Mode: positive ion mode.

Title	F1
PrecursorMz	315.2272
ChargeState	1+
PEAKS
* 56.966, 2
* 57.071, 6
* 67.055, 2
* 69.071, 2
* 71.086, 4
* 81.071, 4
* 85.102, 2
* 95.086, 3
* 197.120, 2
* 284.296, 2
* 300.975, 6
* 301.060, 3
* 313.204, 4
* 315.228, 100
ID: Low-mass fragments fit 95.086 C7H11+, 85.102 C6H13+, 81.071 C6H9+, 71.086 C5H11+, 69.071 C5H9+, 67.055 C5H7+. RT = 649 s CE 40.

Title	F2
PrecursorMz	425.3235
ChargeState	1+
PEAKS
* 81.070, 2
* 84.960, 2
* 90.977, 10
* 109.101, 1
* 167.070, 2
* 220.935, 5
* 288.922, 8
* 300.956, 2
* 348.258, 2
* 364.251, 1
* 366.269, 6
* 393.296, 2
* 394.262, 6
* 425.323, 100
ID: Low-mass fragments fit 109.101 C8H13+, 81.070 C6H9+. RT = 645 s CE 40.

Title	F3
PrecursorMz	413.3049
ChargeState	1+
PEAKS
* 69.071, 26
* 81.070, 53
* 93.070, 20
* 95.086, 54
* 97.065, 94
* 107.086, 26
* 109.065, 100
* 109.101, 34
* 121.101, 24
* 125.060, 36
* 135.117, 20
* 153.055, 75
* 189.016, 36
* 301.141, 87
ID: C27H41O3+; most likely C27H40O3 as [M+H]+. No structure assigned. Confidence 0.75. The spectrum may be mixed. RT = 650 s CE 40.
Peak assignments: 153.055 = C8H9O3+; 135.117 = C10H15+; 125.060 = C7H9O2+; 121.101 = C9H13+; 109.101 = C8H13+; 109.065 = C7H9O+; 107.086 = C8H11+; 97.065 = C6H9O+; 95.086 = C7H11+; 93.070 = C7H9+; 81.070 = C6H9+; 69.071 = C5H9+
Structure candidates for C27H40O3 [M+H]+, most likely first: 0.08 Testosterone cypionate, CC12CCC(=O)C=C1CCC1C2CCC2(C)C(OC(=O)CCC3CCCC3)CCC12; 0.04 CC(=CCCC(C)C1CCC2C3CCC4=CC(=O)CCC4(C)C3CCC12C)C(=O)O; 0.88 not listed

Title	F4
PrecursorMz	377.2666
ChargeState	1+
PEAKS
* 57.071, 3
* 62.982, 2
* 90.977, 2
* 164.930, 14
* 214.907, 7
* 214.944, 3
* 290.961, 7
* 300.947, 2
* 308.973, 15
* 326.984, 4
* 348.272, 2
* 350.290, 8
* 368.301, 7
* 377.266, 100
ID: Low-mass fragments fit 57.071 C4H9+. RT = 650 s CE 40.

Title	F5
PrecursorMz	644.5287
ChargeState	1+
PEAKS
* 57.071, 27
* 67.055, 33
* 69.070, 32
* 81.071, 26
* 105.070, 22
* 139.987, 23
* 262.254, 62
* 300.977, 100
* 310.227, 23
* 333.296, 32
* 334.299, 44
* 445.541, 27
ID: Low-mass fragments fit 105.070 C8H9+, 81.071 C6H9+, 69.070 C5H9+, 57.071 C4H9+. RT = 644 s CE 40.

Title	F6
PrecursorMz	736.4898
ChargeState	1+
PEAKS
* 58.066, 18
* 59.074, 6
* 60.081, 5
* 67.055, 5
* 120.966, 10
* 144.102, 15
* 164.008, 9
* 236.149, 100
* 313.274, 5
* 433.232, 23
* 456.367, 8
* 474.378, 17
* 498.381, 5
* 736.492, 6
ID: Ion formula probably C39H72NNaO8P+. Confidence 0.59. RT = 644 s CE 40.
Peak assignments: 736.492 = C39H72NNaO8P+ (precursor); 456.367 = C24H51NNaO5+; 313.274 = C19H37O3+; 236.149 = C10H22NO5+; 164.008 = C2H8NNaO4P+; 144.102 = C7H14NO2+; 67.055 = C5H7+; 60.081 = C3H10N+; 58.066 = C3H8N+

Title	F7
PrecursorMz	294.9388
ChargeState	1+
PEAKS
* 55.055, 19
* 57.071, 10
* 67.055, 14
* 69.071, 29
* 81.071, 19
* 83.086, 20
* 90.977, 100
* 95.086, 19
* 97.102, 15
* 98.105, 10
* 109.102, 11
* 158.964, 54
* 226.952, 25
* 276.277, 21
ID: Low-mass fragments fit 83.086 C6H11+, 81.071 C6H9+, 69.071 C5H9+, 67.055 C5H7+. The spectrum may be mixed. RT = 649 s CE 40.

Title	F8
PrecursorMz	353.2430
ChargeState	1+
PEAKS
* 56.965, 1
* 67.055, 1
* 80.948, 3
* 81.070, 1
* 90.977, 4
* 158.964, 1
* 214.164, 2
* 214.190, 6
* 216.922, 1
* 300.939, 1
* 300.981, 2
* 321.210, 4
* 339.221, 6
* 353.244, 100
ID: Ion formula probably C19H33N2O4+. The call may need more than this one scan. RT = 651 s CE 40.

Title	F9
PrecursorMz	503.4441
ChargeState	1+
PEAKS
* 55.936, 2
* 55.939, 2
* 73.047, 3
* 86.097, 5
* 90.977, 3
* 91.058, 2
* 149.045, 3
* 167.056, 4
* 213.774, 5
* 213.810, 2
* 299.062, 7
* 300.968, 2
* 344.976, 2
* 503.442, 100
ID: Reads as siloxane background ion. This scan alone may not settle the call. Confidence 0.93. RT = 650 s CE 40.

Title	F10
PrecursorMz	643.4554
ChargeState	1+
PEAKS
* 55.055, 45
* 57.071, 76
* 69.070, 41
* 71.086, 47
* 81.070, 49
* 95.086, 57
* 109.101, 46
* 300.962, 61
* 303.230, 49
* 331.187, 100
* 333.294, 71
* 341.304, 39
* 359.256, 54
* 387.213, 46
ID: Ion formula probably C37H64NaO7+. Another ion of the same compound would help confirm this. Confidence 0.86. The spectrum may be mixed. RT = 648 s CE 40.
Peak assignments: 359.256 = C21H36NaO3+; 303.230 = C18H32NaO2+; 109.101 = C8H13+; 95.086 = C7H11+; 81.070 = C6H9+; 71.086 = C5H11+; 69.070 = C5H9+; 57.071 = C4H9+; 55.055 = C4H7+

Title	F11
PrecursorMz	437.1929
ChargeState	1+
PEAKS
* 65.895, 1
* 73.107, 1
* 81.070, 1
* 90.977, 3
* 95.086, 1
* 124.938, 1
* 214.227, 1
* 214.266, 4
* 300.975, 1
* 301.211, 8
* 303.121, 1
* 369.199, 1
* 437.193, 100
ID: Low-mass fragments fit 95.086 C7H11+, 81.070 C6H9+. RT = 651 s CE 40.

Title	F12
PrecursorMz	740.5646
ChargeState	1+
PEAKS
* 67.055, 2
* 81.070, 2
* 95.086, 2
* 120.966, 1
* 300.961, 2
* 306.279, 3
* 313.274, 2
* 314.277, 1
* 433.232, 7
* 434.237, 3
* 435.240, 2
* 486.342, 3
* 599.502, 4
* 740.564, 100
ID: Low-mass fragments fit 95.086 C7H11+, 81.070 C6H9+, 67.055 C5H7+. RT = 646 s CE 40.

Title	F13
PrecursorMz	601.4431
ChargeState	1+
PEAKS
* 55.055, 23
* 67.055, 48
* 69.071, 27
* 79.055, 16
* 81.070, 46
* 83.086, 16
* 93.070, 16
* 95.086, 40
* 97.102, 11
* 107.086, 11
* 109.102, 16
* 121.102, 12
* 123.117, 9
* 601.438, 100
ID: Low-mass fragments fit 123.117 C9H15+, 121.102 C9H13+, 109.102 C8H13+, 107.086 C8H11+, 97.102 C7H13+, 95.086 C7H11+, 93.070 C7H9+, 83.086 C6H11+, 81.070 C6H9+, 79.055 C6H7+, 69.071 C5H9+, 67.055 C5H7+, 55.055 C4H7+. Tentative formulas, best first: C32H61N2O8+, score 0.18. The spectrum may be mixed. RT = 644 s CE 40.

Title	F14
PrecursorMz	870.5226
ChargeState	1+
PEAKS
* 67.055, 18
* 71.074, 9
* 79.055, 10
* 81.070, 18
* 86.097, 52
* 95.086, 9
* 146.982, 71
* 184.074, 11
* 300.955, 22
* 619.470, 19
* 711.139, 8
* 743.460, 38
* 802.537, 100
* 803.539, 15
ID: Low-mass fragments fit 95.086 C7H11+, 86.097 C5H12N+, 81.070 C6H9+, 79.055 C6H7+, 67.055 C5H7+. RT = 644 s CE 40.

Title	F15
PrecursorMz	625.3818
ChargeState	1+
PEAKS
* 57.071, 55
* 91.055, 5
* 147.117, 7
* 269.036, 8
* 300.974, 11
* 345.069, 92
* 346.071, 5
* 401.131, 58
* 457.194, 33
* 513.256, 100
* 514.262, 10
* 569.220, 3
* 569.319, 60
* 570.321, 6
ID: Low-mass fragments fit 147.117 C11H15+, 91.055 C7H7+, 57.071 C4H9+. RT = 646 s CE 40.

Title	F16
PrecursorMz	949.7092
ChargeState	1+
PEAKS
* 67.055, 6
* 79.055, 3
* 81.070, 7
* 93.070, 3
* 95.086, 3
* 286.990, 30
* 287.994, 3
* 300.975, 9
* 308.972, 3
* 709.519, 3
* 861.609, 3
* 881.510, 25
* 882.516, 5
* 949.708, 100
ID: Low-mass fragments fit 95.086 C7H11+, 93.070 C7H9+, 81.070 C6H9+, 79.055 C6H7+, 67.055 C5H7+. RT = 651 s CE 40.

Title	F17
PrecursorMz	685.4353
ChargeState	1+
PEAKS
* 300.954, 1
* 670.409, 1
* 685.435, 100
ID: The ion is C42H63NaO4P+. Another ion of the same compound would help confirm this. RT = 651 s CE 40.

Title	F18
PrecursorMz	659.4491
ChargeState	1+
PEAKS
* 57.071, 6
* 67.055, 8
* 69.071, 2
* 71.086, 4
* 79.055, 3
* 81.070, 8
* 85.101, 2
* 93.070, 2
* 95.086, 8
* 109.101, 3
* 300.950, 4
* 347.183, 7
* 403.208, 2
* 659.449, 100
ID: Ion formula probably C37H64NaO8+. Confidence 0.56. RT = 647 s CE 40.
Peak assignments: 659.449 = C37H64NaO8+ (precursor); 347.183 = C18H28NaO5+; 109.101 = C8H13+; 95.086 = C7H11+; 93.070 = C7H9+; 85.101 = C6H13+; 81.070 = C6H9+; 79.055 = C6H7+; 71.086 = C5H11+; 69.071 = C5H9+; 67.055 = C5H7+; 57.071 = C4H9+

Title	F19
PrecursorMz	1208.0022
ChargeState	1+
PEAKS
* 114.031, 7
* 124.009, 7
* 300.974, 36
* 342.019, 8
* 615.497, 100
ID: Ion formula probably C74H136NaO10+. Another ion of the same compound would help confirm this. Some main peaks are unassigned, so the spectrum may be mixed. RT = 649 s CE 40.

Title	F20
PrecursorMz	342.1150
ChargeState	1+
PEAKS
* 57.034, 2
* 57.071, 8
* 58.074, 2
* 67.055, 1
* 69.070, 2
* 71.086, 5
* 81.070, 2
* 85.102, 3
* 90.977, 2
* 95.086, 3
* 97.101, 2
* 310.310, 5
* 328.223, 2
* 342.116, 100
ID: Low-mass fragments fit 97.101 C7H13+, 95.086 C7H11+, 85.102 C6H13+, 81.070 C6H9+, 71.086 C5H11+, 69.070 C5H9+, 67.055 C5H7+, 57.034 C3H5O+. RT = 648 s CE 40.

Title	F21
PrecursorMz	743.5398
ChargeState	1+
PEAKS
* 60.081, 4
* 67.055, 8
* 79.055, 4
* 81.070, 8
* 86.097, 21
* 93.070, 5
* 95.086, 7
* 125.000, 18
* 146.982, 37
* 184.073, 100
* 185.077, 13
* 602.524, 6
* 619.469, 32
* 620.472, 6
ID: Ion formula probably C41H77NO8P+. What was isolated is the M+1 isotope of that ion. Confidence 0.77. RT = 644 s CE 40.

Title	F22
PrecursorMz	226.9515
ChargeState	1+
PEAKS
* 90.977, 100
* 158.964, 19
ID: Likely salt cluster ion: C3H3O6Na4+. Confidence 0.97. RT = 646 s CE 40.

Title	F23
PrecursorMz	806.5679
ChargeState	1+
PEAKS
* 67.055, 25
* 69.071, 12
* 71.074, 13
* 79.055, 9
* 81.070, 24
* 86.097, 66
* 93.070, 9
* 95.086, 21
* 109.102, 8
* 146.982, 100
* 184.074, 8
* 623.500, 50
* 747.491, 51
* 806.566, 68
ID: C44H82NNaO8P+; most likely C44H82NO8P as [M+Na]+. No structure assigned. Confidence 0.83. RT = 643 s CE 40.
Peak assignments: 806.566 = C44H82NNaO8P+ (precursor); 146.982 = C2H5NaO4P+; 109.102 = C8H13+; 95.086 = C7H11+; 93.070 = C7H9+; 86.097 = C5H12N+; 81.070 = C6H9+; 79.055 = C6H7+; 69.071 = C5H9+; 67.055 = C5H7+

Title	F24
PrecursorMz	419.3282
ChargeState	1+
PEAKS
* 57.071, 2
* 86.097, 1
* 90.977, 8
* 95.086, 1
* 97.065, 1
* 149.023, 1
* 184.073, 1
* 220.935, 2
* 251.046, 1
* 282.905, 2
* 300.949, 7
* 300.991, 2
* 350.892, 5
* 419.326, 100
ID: Low-mass fragments fit 97.065 C6H9O+, 95.086 C7H11+, 86.097 C5H12N+, 57.071 C4H9+. RT = 647 s CE 40.

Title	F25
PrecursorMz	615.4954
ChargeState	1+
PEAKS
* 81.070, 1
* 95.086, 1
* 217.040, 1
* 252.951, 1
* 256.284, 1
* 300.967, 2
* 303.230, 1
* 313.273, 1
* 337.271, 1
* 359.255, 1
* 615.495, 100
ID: Ion formula probably C37H68NaO5+. This scan alone may not settle the call. RT = 649 s CE 40.

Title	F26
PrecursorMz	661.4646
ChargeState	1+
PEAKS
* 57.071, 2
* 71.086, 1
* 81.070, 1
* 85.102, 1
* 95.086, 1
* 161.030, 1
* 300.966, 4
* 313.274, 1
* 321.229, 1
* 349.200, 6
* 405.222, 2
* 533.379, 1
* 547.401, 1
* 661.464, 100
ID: C37H66NaO8+; most likely C37H66O8 as [M+Na]+. No structure assigned. Confidence 0.94. RT = 648 s CE 40.
Peak assignments: 661.464 = C37H66NaO8+ (precursor); 547.401 = C33H55O6+; 349.200 = C18H30NaO5+; 321.229 = C16H33O6+; 313.274 = C19H37O3+; 95.086 = C7H11+; 85.102 = C6H13+; 81.070 = C6H9+; 71.086 = C5H11+; 57.071 = C4H9+
Structure candidates for C37H66O8 [M+Na]+, most likely first: 0.07 CCCCCCCCCCCCCCCC(=O)OCC(O)COC(=O)CC=CCC1C(O)CC(O)C1C=CC(O)CCCCC; 0.06 CCCCCC(O)C=CC1C(O)CC(O)C1CC=CCC(=O)OCC(O)COC(=O)CCCCCCCCCCCCC(C)C; 0.87 not listed

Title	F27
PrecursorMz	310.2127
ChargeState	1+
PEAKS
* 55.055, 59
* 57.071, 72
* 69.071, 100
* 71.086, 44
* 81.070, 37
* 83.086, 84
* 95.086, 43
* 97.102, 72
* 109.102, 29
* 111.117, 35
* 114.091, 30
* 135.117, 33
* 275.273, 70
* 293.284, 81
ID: Low-mass fragments fit 135.117 C10H15+, 114.091 C6H12NO+, 111.117 C8H15+, 109.102 C8H13+, 97.102 C7H13+, 95.086 C7H11+, 83.086 C6H11+, 81.070 C6H9+, 71.086 C5H11+, 69.071 C5H9+, 57.071 C4H9+, 55.055 C4H7+. The spectrum may be mixed. RT = 643 s CE 40.

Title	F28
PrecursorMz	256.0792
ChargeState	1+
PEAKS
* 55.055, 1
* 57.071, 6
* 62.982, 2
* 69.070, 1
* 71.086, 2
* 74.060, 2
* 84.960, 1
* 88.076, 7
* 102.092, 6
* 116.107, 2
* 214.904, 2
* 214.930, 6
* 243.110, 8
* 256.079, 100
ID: Low-mass fragments fit 102.092 C5H12NO+, 88.076 C4H10NO+, 74.060 C3H8NO+, 71.086 C5H11+, 69.070 C5H9+, 57.071 C4H9+, 55.055 C4H7+. RT = 650 s CE 40.

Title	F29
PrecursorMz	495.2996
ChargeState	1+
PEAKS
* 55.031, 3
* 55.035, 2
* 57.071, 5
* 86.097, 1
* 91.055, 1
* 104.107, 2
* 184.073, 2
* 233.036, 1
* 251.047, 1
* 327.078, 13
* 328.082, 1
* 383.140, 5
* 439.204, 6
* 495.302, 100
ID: The ion is C29H45NaO3P+. Another ion of the same compound would help confirm this. RT = 650 s CE 40.

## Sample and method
Organism: Triticum aestivum
Instrument: Thermo Q Exactive HF-X Orbitrap
Run details: material: grain; strain: Zhoumai 22; method: positive polarity, C18; extract: 80% methanol; sample source: wheat grains; chromatography: Reversed phase; Thermo Hypersil GOLD C18 (100 x 2.1mm, 1.9um)
Study: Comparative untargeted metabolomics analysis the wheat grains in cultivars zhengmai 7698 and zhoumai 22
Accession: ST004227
